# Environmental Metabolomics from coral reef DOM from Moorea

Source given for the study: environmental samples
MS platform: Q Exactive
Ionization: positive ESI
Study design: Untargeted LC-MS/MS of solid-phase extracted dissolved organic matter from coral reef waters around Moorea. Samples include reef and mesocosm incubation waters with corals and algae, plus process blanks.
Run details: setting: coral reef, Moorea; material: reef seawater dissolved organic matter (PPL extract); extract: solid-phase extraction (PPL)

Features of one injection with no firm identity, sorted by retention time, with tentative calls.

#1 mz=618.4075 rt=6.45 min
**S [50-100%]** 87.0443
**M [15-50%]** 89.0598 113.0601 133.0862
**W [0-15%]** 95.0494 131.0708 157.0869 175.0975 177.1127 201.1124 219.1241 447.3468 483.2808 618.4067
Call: Small ions: 133.0862 C6H13O3+, 89.0598 C4H9O2+, 87.0443 C4H7O2+.

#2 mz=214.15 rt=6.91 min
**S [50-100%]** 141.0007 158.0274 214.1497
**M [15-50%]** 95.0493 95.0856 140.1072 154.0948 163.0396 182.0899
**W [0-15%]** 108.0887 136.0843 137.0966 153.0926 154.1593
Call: Small ions: 154.1593 C10H20N+.

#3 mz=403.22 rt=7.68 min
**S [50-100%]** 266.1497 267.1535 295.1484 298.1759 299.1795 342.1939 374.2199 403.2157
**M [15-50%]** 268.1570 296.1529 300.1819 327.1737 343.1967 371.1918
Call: Unknown.

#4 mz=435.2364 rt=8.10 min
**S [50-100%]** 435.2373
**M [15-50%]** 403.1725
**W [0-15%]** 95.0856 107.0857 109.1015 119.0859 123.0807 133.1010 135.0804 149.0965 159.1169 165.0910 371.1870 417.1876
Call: Small ions: 133.1010 C10H13+, 107.0857 C8H11+, 95.0856 C7H11+.

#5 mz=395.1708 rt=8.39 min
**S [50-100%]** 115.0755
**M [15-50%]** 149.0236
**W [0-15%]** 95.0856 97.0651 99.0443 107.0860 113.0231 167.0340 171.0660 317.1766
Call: Small ions: 115.0755 C6H11O2+, 99.0443 C5H7O2+, 97.0651 C6H9O+.

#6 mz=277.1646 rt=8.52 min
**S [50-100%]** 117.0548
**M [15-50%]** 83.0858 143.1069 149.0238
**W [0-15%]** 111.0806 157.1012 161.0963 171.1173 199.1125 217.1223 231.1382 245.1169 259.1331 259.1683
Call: Small ions: 143.1069 C8H15O2+, 117.0548 C5H9O3+, 83.0858 C6H11+.

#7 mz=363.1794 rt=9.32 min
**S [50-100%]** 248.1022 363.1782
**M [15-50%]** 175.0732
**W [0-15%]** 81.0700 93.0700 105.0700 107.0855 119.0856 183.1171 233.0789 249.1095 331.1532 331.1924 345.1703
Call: Small ions: 107.0855 C8H11+, 105.0700 C8H9+.

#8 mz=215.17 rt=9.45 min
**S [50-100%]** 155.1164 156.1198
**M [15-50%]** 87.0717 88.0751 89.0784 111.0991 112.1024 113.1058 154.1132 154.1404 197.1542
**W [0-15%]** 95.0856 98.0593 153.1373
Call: No confident match or formula.

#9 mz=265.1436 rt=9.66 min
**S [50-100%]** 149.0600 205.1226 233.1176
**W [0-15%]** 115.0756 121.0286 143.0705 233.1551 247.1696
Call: No confident match or formula.

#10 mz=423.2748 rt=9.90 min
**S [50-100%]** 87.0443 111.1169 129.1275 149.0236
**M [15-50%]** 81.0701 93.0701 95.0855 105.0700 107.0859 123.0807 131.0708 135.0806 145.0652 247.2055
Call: Small ions: 129.1275 C8H17O+, 111.1169 C8H15+, 87.0443 C4H7O2+.

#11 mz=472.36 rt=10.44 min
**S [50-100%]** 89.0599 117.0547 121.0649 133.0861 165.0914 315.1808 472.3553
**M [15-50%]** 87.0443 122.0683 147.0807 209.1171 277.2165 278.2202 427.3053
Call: Small ions: 133.0861 C6H13O3+, 121.0649 C8H9O+, 89.0599 C4H9O2+.

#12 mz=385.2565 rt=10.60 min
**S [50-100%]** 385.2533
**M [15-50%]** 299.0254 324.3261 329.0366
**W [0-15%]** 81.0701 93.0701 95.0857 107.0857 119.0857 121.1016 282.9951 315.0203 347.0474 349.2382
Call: Small ions: 107.0857 C8H11+, 95.0857 C7H11+, 81.0701 C6H9+.

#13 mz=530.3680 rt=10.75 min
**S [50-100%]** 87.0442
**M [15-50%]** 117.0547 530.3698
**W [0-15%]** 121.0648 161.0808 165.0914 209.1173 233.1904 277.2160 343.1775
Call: Small ions: 121.0648 C8H9O+, 117.0547 C5H9O3+, 87.0442 C4H7O2+.

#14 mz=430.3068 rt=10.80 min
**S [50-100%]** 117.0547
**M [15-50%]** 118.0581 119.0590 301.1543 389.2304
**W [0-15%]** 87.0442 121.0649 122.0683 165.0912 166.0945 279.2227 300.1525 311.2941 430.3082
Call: Small ions: 165.0912 C10H13O2+, 121.0649 C8H9O+, 117.0547 C5H9O3+.

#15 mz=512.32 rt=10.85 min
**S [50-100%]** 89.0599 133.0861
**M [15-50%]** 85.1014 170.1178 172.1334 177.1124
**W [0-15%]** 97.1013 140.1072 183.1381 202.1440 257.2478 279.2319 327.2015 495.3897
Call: Small ions: 170.1178 C9H16NO2+, 133.0861 C6H13O3+, 89.0599 C4H9O2+.
